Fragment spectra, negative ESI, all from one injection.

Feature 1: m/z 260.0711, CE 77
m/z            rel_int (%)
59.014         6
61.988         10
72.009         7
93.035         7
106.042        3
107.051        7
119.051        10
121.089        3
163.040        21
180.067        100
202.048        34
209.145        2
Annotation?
By mass alone: 107.051 C7H7O-, 93.035 C6H5O-, 72.009 C2H2NO2-, 59.014 C2H3O2-. No confident formula. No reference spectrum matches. tR 342 s.

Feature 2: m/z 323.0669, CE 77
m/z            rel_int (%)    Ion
61.988         56
79.957         32
124.007        100            C2H6NO3S-
180.067        2
Best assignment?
Ion formula probably C9H15N4O7S-. Confidence 0.65. tR 341 s.

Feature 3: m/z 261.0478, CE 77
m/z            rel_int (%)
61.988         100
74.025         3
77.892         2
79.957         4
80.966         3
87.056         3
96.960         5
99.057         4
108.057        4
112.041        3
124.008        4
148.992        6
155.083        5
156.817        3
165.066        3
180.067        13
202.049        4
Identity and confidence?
Candidate ion formulas, none certain: C7H9N4O7- (score 0.52, explains 45%). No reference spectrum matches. tR 342 s.

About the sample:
Species: Mus musculus
Mass spectrometer: Thermo orbitrap exploris 240
Preparation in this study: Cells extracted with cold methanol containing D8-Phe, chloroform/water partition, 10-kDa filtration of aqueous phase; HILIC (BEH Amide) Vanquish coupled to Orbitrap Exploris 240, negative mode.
Time: 24 h
Treatment: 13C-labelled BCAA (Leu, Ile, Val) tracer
Material: differentiated brown adipocytes
Genotype: control (empty vector)
Run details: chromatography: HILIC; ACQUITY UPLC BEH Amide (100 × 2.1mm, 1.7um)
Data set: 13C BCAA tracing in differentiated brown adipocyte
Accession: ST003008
